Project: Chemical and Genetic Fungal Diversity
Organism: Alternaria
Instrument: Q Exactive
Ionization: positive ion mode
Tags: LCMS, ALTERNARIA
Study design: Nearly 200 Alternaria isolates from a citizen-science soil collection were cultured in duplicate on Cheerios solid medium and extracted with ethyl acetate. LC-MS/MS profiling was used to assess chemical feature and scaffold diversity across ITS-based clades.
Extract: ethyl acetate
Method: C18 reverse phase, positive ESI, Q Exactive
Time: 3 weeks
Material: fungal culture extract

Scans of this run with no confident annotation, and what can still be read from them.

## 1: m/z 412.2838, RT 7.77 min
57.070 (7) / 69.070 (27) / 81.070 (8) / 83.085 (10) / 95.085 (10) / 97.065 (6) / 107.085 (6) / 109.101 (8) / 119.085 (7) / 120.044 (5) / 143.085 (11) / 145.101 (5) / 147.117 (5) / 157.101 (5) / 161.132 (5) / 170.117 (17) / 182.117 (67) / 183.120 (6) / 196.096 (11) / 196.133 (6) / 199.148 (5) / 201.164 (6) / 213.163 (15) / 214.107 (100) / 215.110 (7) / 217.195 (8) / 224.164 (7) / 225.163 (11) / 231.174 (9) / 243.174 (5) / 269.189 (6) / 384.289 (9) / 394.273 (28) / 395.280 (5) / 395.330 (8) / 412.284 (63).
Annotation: The ion is C26H38NO3+. Likely class: Prenol lipids. Estimated probability 0.99.
Assigned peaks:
  m/z 57.070 C4H9+
  m/z 69.070 C5H9+
  m/z 81.070 C6H9+
  m/z 83.085 C6H11+
  m/z 95.085 C7H11+
  m/z 97.065 C6H9O+
  m/z 107.085 C8H11+
  m/z 109.101 C8H13+
  m/z 119.085 C9H11+
  m/z 120.044 C7H6NO+
  m/z 143.085 C11H11+
  m/z 145.101 C11H13+
  m/z 147.117 C11H15+
  m/z 157.101 C12H13+
  m/z 161.132 C12H17+
  m/z 170.117 C9H16NO2+
  m/z 182.117 C10H16NO2+
  m/z 196.096 C10H14NO3+
  m/z 196.133 C11H18NO2+
  m/z 199.148 C15H19+
  m/z 201.164 C15H21+
  m/z 213.163 C16H21+
  m/z 217.195 C16H25+
  m/z 224.164 C13H22NO2+
  m/z 225.163 C17H21+
  m/z 231.174 C16H23O+
  m/z 243.174 C17H23O+
  m/z 269.189 C19H25O+
  m/z 384.289 C25H38NO2+ (loss of CO)
  m/z 394.273 C26H36NO2+ (loss of H2O)
  m/z 412.284 C26H38NO3+ (precursor)

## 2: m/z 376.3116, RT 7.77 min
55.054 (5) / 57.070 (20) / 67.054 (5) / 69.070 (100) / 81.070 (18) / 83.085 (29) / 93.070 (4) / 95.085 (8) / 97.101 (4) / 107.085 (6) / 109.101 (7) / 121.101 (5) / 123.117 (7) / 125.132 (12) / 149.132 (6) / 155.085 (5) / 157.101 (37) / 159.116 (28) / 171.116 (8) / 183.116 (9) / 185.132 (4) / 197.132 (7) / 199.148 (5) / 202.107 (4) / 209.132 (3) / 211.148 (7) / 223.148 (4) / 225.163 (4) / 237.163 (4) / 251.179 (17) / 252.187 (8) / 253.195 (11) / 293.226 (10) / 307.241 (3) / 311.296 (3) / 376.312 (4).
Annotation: Low-mass fragments fit 171.116 C13H15+, 159.116 C12H15+, 157.101 C12H13+, 149.132 C11H17+, 125.132 C9H17+, 123.117 C9H15+, 109.101 C8H13+, 107.085 C8H11+, 95.085 C7H11+, 83.085 C6H11+, 81.070 C6H9+, 69.070 C5H9+, 57.070 C4H9+.

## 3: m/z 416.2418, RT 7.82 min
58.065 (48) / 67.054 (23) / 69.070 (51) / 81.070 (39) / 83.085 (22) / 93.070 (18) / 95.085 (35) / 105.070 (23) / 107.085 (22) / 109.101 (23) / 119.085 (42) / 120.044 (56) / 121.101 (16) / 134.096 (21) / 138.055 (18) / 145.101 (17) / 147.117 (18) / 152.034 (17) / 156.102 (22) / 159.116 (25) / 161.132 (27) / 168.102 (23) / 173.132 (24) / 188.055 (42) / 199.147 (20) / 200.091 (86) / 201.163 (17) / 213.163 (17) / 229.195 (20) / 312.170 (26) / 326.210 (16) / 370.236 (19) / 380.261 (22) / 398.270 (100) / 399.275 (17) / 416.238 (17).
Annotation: C24H34NO5+; most likely C24H33NO5 as [M+H]+. No structure assigned. Estimated probability 0.80.
Assigned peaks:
  m/z 58.065 C3H8N+
  m/z 67.054 C5H7+
  m/z 69.070 C5H9+
  m/z 81.070 C6H9+
  m/z 83.085 C6H11+
  m/z 93.070 C7H9+
  m/z 95.085 C7H11+
  m/z 105.070 C8H9+
  m/z 107.085 C8H11+
  m/z 109.101 C8H13+
  m/z 119.085 C9H11+
  m/z 120.044 C7H6NO+
  m/z 134.096 C9H12N+
  m/z 138.055 C7H8NO2+
  m/z 145.101 C11H13+
  m/z 147.117 C11H15+
  m/z 152.034 C7H6NO3+
  m/z 156.102 C8H14NO2+
  m/z 159.116 C12H15+
  m/z 161.132 C12H17+
  m/z 168.102 C9H14NO2+
  m/z 173.132 C13H17+
  m/z 188.055 C7H10NO5+
  m/z 199.147 C15H19+
  m/z 200.091 C9H14NO4+
  m/z 201.163 C15H21+
  m/z 213.163 C16H21+
  m/z 229.195 C17H25+
  m/z 326.210 C21H28NO2+ (loss of C3H6O3)
  m/z 370.236 C23H32NO3+ (loss of CH2O2)
  m/z 416.238 C24H34NO5+ (precursor)

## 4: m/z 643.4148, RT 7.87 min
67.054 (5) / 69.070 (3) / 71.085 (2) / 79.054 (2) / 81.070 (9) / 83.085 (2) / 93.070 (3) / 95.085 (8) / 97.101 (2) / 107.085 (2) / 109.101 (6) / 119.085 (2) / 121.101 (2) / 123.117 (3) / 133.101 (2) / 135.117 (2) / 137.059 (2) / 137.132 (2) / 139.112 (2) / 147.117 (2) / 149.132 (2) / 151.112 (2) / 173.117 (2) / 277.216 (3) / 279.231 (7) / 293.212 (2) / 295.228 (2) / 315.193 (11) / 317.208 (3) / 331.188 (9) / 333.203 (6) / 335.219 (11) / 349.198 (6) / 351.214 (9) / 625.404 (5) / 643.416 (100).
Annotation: Tentative composition C36H60NaO8+. A better scan would help confirm this. Estimated probability 0.72.
Assigned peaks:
  m/z 67.054 C5H7+
  m/z 69.070 C5H9+
  m/z 71.085 C5H11+
  m/z 79.054 C6H7+
  m/z 81.070 C6H9+
  m/z 83.085 C6H11+
  m/z 93.070 C7H9+
  m/z 95.085 C7H11+
  m/z 97.101 C7H13+
  m/z 107.085 C8H11+
  m/z 109.101 C8H13+
  m/z 119.085 C9H11+
  m/z 123.117 C9H15+
  m/z 135.117 C10H15+
  m/z 137.059 C8H9O2+
  m/z 137.132 C10H17+
  m/z 139.112 C9H15O+
  m/z 147.117 C11H15+
  m/z 149.132 C11H17+
  m/z 151.112 C10H15O+
  m/z 173.117 C9H17O3+
  m/z 277.216 C18H29O2+
  m/z 279.231 C18H31O2+
  m/z 315.193 C18H28NaO3+
  m/z 317.208 C18H30NaO3+
  m/z 331.188 C18H28NaO4+
  m/z 333.203 C18H30NaO4+
  m/z 335.219 C18H32NaO4+
  m/z 349.198 C18H30NaO5+
  m/z 351.214 C18H32NaO5+
  m/z 643.416 C36H60NaO8+ (precursor)

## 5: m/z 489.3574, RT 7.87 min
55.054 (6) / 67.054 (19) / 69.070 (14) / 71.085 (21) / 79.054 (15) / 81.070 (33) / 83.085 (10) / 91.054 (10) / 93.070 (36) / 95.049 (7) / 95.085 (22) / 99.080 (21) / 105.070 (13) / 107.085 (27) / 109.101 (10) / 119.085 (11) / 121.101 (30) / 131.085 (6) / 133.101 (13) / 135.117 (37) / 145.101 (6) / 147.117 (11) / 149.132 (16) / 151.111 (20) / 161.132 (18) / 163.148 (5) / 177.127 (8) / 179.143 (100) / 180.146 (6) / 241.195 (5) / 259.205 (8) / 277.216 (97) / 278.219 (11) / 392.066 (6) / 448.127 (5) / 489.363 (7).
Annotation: Tentative composition C30H49O5+. Estimated probability 0.82.
Assigned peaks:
  m/z 55.054 C4H7+
  m/z 67.054 C5H7+
  m/z 69.070 C5H9+
  m/z 71.085 C5H11+
  m/z 79.054 C6H7+
  m/z 81.070 C6H9+
  m/z 83.085 C6H11+
  m/z 91.054 C7H7+
  m/z 93.070 C7H9+
  m/z 95.049 C6H7O+
  m/z 95.085 C7H11+
  m/z 99.080 C6H11O+
  m/z 105.070 C8H9+
  m/z 107.085 C8H11+
  m/z 109.101 C8H13+
  m/z 119.085 C9H11+
  m/z 131.085 C10H11+
  m/z 135.117 C10H15+
  m/z 145.101 C11H13+
  m/z 147.117 C11H15+
  m/z 149.132 C11H17+
  m/z 151.111 C10H15O+
  m/z 161.132 C12H17+
  m/z 163.148 C12H19+
  m/z 177.127 C12H17O+
  m/z 179.143 C12H19O+
  m/z 241.195 C18H25+
  m/z 259.205 C18H27O+
  m/z 277.216 C18H29O2+

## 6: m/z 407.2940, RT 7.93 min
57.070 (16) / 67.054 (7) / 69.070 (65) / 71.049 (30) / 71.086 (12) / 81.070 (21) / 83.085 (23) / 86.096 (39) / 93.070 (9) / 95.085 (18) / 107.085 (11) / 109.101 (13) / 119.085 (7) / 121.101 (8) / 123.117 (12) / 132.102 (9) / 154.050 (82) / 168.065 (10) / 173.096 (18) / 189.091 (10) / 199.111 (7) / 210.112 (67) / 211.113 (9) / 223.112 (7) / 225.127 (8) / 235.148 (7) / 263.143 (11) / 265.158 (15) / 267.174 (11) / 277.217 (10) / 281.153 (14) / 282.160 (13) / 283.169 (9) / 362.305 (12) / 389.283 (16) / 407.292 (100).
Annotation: Neutral losses: H2O to 389.283. Low-mass fragments fit 168.065 C8H10NO3+, 154.050 C7H8NO3+, 132.102 C6H14NO2+, 123.117 C9H15+, 119.085 C9H11+, 109.101 C8H13+, 107.085 C8H11+, 95.085 C7H11+, 93.070 C7H9+, 86.096 C5H12N+, 83.085 C6H11+, 81.070 C6H9+, 71.086 C5H11+, 71.049 C4H7O+, 69.070 C5H9+, 67.054 C5H7+, 57.070 C4H9+. Possible markers: 86.096 (leucine or isoleucine immonium).

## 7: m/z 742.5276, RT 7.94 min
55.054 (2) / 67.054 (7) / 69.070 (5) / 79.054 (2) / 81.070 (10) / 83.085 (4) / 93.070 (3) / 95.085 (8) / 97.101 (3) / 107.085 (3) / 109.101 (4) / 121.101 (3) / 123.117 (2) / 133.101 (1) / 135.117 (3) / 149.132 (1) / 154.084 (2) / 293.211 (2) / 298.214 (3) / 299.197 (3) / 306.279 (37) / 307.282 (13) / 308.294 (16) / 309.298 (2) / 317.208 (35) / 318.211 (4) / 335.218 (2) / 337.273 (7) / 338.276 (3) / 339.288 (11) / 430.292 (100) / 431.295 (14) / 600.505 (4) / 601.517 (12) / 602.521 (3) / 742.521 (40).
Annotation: Low-mass fragments fit 95.085 C7H11+, 81.070 C6H9+, 69.070 C5H9+, 67.054 C5H7+.

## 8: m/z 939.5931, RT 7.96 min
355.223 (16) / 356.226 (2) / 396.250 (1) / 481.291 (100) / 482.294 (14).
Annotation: Tentatively Chaxine B, CC(C)C(C)C=CC(C)C1CCC2C(=CC(=O)OC3(C)CCC(O)CC3=O)C(=O)CCC21C or a related isomer (C28H42O5, [2M+Na]+). This ion alone may not settle the call. Estimated probability 0.51.
Assigned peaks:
  m/z 355.223 C21H32NaO3+
  m/z 481.291 C28H42NaO5+

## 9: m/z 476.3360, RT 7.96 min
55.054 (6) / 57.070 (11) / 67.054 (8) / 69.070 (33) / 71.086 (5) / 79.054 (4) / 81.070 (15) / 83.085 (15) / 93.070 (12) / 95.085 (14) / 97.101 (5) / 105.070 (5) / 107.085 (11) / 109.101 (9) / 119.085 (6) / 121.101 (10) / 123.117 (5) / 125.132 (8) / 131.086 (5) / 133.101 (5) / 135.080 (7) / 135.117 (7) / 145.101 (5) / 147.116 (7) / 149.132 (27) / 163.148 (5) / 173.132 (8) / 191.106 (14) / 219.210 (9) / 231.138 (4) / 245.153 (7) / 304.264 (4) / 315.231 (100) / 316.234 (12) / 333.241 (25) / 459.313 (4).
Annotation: Tentative composition C28H46NO5+. Likely class: Prenol lipids. Estimated probability 0.89.
Assigned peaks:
  m/z 55.054 C4H7+
  m/z 57.070 C4H9+
  m/z 67.054 C5H7+
  m/z 69.070 C5H9+
  m/z 71.086 C5H11+
  m/z 81.070 C6H9+
  m/z 83.085 C6H11+
  m/z 93.070 C7H9+
  m/z 95.085 C7H11+
  m/z 97.101 C7H13+
  m/z 105.070 C8H9+
  m/z 107.085 C8H11+
  m/z 109.101 C8H13+
  m/z 119.085 C9H11+
  m/z 123.117 C9H15+
  m/z 125.132 C9H17+
  m/z 131.086 C10H11+
  m/z 135.080 C9H11O+
  m/z 135.117 C10H15+
  m/z 145.101 C11H13+
  m/z 147.116 C11H15+
  m/z 149.132 C11H17+
  m/z 163.148 C12H19+
  m/z 173.132 C13H17+
  m/z 191.106 C12H15O2+
  m/z 219.210 C16H27+
  m/z 245.153 C16H21O2+
  m/z 315.231 C21H31O2+
  m/z 333.241 C21H33O3+

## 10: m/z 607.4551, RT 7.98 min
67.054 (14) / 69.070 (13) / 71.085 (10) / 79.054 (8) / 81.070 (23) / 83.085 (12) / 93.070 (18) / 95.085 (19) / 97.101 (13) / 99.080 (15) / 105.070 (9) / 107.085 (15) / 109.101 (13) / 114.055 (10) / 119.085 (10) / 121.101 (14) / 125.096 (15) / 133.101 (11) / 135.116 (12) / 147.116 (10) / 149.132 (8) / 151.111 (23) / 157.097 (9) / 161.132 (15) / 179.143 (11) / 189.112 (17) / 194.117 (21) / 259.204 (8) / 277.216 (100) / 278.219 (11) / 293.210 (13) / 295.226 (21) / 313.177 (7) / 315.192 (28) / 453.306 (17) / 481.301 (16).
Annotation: C36H63O7+; most likely C36H62O7 as [M+H]+. No structure assigned. This ion alone may not settle the call. Estimated probability 0.81.
Assigned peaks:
  m/z 67.054 C5H7+
  m/z 69.070 C5H9+
  m/z 71.085 C5H11+
  m/z 79.054 C6H7+
  m/z 81.070 C6H9+
  m/z 83.085 C6H11+
  m/z 93.070 C7H9+
  m/z 95.085 C7H11+
  m/z 97.101 C7H13+
  m/z 99.080 C6H11O+
  m/z 105.070 C8H9+
  m/z 107.085 C8H11+
  m/z 109.101 C8H13+
  m/z 119.085 C9H11+
  m/z 125.096 C8H13O+
  m/z 135.116 C10H15+
  m/z 147.116 C11H15+
  m/z 149.132 C11H17+
  m/z 151.111 C10H15O+
  m/z 161.132 C12H17+
  m/z 179.143 C12H19O+
  m/z 189.112 C9H17O4+
  m/z 259.204 C18H27O+
  m/z 277.216 C18H29O2+
  m/z 293.210 C18H29O3+
  m/z 295.226 C18H31O3+

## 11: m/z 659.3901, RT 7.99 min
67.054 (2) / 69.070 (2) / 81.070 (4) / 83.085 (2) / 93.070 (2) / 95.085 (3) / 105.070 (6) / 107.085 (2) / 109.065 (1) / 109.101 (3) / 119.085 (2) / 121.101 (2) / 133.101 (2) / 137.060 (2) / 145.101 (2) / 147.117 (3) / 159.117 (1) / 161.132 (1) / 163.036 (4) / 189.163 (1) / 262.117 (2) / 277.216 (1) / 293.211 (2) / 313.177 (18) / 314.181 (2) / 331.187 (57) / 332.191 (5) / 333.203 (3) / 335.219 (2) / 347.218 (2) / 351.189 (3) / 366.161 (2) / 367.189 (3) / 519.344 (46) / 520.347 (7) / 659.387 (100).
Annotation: Low-mass fragments fit 147.117 C11H15+, 105.070 C8H9+, 95.085 C7H11+, 81.070 C6H9+.

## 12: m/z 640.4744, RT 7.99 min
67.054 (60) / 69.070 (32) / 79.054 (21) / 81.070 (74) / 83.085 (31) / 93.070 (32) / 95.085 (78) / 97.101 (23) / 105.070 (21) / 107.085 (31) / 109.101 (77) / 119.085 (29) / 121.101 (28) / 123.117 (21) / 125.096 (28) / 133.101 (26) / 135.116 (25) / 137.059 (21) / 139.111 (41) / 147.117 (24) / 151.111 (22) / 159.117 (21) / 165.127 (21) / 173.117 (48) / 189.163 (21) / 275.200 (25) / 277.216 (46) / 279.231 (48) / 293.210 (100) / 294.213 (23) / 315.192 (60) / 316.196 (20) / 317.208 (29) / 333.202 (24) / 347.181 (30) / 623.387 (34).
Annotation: Tentative composition C36H66NO8+. Estimated probability 0.74.
Assigned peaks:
  m/z 67.054 C5H7+
  m/z 69.070 C5H9+
  m/z 79.054 C6H7+
  m/z 81.070 C6H9+
  m/z 83.085 C6H11+
  m/z 93.070 C7H9+
  m/z 95.085 C7H11+
  m/z 97.101 C7H13+
  m/z 105.070 C8H9+
  m/z 107.085 C8H11+
  m/z 109.101 C8H13+
  m/z 119.085 C9H11+
  m/z 123.117 C9H15+
  m/z 125.096 C8H13O+
  m/z 135.116 C10H15+
  m/z 137.059 C8H9O2+
  m/z 139.111 C9H15O+
  m/z 147.117 C11H15+
  m/z 151.111 C10H15O+
  m/z 159.117 C12H15+
  m/z 165.127 C11H17O+
  m/z 173.117 C9H17O3+
  m/z 189.163 C14H21+
  m/z 275.200 C18H27O2+
  m/z 277.216 C18H29O2+
  m/z 279.231 C18H31O2+
  m/z 293.210 C18H29O3+

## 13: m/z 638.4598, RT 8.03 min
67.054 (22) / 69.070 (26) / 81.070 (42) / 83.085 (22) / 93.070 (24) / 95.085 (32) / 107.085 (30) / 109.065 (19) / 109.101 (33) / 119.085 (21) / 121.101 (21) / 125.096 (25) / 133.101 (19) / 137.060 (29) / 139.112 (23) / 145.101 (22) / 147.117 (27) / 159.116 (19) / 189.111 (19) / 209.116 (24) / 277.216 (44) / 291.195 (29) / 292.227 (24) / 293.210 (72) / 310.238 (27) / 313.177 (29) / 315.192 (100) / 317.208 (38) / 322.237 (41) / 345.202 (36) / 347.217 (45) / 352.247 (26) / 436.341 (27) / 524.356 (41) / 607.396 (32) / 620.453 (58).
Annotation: Low-mass fragments fit 159.116 C12H15+, 147.117 C11H15+, 145.101 C11H13+, 139.112 C9H15O+, 137.060 C8H9O2+, 125.096 C8H13O+, 119.085 C9H11+, 109.101 C8H13+, 109.065 C7H9O+, 107.085 C8H11+, 95.085 C7H11+, 93.070 C7H9+, 83.085 C6H11+, 81.070 C6H9+, 69.070 C5H9+, 67.054 C5H7+.

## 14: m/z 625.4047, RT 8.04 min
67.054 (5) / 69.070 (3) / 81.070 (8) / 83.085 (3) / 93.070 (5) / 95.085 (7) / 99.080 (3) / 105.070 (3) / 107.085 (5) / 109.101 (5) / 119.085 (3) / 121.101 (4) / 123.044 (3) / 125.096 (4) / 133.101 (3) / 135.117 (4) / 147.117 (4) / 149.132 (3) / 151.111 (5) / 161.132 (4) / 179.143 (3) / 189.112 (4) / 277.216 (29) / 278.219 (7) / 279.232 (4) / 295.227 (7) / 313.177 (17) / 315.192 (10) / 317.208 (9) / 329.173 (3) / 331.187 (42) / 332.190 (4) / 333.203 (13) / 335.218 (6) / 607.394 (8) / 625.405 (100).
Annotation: Tentative composition C36H58NaO7+. This ion alone may not settle the call. Estimated probability 0.67.
Assigned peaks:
  m/z 67.054 C5H7+
  m/z 69.070 C5H9+
  m/z 81.070 C6H9+
  m/z 83.085 C6H11+
  m/z 93.070 C7H9+
  m/z 95.085 C7H11+
  m/z 99.080 C6H11O+
  m/z 105.070 C8H9+
  m/z 107.085 C8H11+
  m/z 109.101 C8H13+
  m/z 119.085 C9H11+
  m/z 123.044 C7H7O2+
  m/z 125.096 C8H13O+
  m/z 135.117 C10H15+
  m/z 147.117 C11H15+
  m/z 149.132 C11H17+
  m/z 151.111 C10H15O+
  m/z 161.132 C12H17+
  m/z 179.143 C12H19O+
  m/z 189.112 C9H17O4+
  m/z 277.216 C18H29O2+
  m/z 279.232 C18H31O2+
  m/z 295.227 C18H31O3+
  m/z 313.177 C18H26NaO3+
  m/z 315.192 C18H28NaO3+
  m/z 317.208 C18H30NaO3+
  m/z 329.173 C18H26NaO4+
  m/z 331.187 C18H28NaO4+
  m/z 333.203 C18H30NaO4+
  m/z 335.218 C18H32NaO4+
  m/z 607.394 C36H56NaO6+ (loss of H2O)
  m/z 625.405 C36H58NaO7+ (precursor)

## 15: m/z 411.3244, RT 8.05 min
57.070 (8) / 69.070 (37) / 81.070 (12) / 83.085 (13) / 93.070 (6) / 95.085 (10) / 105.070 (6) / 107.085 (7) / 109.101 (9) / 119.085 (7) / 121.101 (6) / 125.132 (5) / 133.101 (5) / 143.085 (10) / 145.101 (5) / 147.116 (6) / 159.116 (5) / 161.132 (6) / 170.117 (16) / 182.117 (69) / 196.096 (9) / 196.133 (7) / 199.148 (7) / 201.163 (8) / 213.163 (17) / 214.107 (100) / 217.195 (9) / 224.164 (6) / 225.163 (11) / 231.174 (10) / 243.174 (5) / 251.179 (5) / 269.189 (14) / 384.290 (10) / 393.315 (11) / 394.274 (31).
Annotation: The ion is C28H43O2+. A better scan would help confirm this. Much of the strong signal is not assigned to this ion.

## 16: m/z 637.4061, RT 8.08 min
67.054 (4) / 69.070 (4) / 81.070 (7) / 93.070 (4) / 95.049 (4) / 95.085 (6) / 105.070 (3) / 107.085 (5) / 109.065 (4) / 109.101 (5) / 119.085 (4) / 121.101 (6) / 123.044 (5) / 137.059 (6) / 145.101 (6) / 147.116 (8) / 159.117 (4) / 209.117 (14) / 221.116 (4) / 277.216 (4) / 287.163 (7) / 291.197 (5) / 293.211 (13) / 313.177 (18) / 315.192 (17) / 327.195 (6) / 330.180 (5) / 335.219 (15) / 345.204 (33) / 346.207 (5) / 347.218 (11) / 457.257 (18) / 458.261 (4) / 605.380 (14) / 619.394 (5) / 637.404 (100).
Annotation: C37H58NaO7+; most likely C37H58O7 as [M+Na]+. No structure assigned. A better scan would help confirm this. Estimated probability 0.79.
Assigned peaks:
  m/z 67.054 C5H7+
  m/z 69.070 C5H9+
  m/z 81.070 C6H9+
  m/z 93.070 C7H9+
  m/z 95.049 C6H7O+
  m/z 95.085 C7H11+
  m/z 105.070 C8H9+
  m/z 107.085 C8H11+
  m/z 109.065 C7H9O+
  m/z 109.101 C8H13+
  m/z 119.085 C9H11+
  m/z 123.044 C7H7O2+
  m/z 137.059 C8H9O2+
  m/z 145.101 C11H13+
  m/z 147.116 C11H15+
  m/z 159.117 C12H15+
  m/z 209.117 C12H17O3+
  m/z 221.116 C13H17O3+
  m/z 277.216 C18H29O2+
  m/z 287.163 C18H23O3+
  m/z 293.211 C18H29O3+
  m/z 313.177 C18H26NaO3+
  m/z 315.192 C18H28NaO3+
  m/z 327.195 C21H27O3+
  m/z 330.180 C18H27NaO4+•
  m/z 335.219 C18H32NaO4+
  m/z 345.204 C19H30NaO4+
  m/z 347.218 C19H32NaO4+
  m/z 457.257 C27H37O6+
  m/z 605.380 C36H54NaO6+ (loss of CH4O)
  m/z 619.394 C37H56NaO6+ (loss of H2O)
  m/z 637.404 C37H58NaO7+ (precursor)
